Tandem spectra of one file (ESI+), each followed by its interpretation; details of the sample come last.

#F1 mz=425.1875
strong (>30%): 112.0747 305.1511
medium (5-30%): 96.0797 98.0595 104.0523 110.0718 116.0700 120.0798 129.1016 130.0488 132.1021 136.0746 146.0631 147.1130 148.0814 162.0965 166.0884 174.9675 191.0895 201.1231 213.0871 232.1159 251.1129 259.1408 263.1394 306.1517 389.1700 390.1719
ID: Losses from the precursor: 2 H2O to 389.1700, C6H10O5 to 263.1394. Small ions: 116.0700 C5H10NO2+. Formula candidates: C24H29N2O3S+ 0.19. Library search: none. tR 4.8 min.

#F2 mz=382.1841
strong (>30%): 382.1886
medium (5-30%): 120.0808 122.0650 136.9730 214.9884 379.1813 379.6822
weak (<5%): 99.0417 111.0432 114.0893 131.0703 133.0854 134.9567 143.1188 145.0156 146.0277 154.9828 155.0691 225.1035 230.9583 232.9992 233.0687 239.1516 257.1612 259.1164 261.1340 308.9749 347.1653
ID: Ion formula probably C19H28NO7+. A better scan would help confirm this. tR 5.2 min.

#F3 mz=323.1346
strong (>30%): 132.0799 [C9H10N+] 220.1117 [C16H14N+]
medium (5-30%): 103.0544 [C8H7+] 105.0689 [C8H9+] 114.0899 [C6H12NO+] 117.0583 120.0799 [C8H10N+] 130.0647 [C9H8N+] 133.0833 143.1173 147.1124 150.0911 [C9H12NO+] 152.9470 169.0778 170.9582 178.0872 [C10H12NO2+] 221.1152 259.1214 [C18H15N2+ (CH2O2 + H2O lost)] 277.1327 [C18H17N2O+ (CH2O2 lost)] 305.1289 [C19H17N2O2+ (H2O lost)]
weak (<5%): 115.0544 [C9H7+] 131.0708 144.0426 158.0612 162.9748 168.0702 187.1251 204.0836
ID: Ion C19H19N2O3+, likely [M+H]+ of C19H18N2O3; structure open. (p = 0.86). tR 5.6 min.
Chance of each structure for C19H18N2O3 [M+H]+: O=C(CNC(Cc1ccccc1)C(=O)O)c1c[nH]c2ccccc12 (in silico) 19%; something else 81%

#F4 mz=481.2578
strong (>30%): 99.0432 [C5H7O2+] 133.0845 144.0769 177.1115
medium (5-30%): 111.0421 112.0493 122.0609 129.0551 [C6H9O3+] 130.0657 135.0689 143.0699 [C7H11O3+] 150.0779 155.0699 [C8H11O3+] 156.0830 160.0429 174.0925 180.0793 201.1004 203.0543 [C8H11O6+] 289.0844 301.1029 305.1564 [C12H26NaO7+] 349.1816 [C14H30NaO8+] 360.0654 458.2211 463.2498 [C20H40NaO10+ (H2O lost)] 479.2597 481.2558 [precursor]
ID: [M+Na]+ of C20H42O11; best candidate, uncertain: decaethylene glycol, OCCOCCOCCOCCOCCOCCOCCOCCOCCOCCO. A better scan would help confirm this. (p = 0.63). tR 5.7 min.
Chance of each structure for C20H42O11 [M+Na]+: decaethylene glycol, OCCOCCOCCOCCOCCOCCOCCOCCOCCOCCO 63%; something else 37%

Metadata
Sample origin: Photorhabdus or Xenorhabdus
Mass spectrometer: impact
Preparation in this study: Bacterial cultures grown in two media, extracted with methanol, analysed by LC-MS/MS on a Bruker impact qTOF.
Material: bacterial culture extract
Method: Bruker impact qTOF LC-MS/MS
Extract: methanol
Title: PhotoXeno Thai screen
Accession: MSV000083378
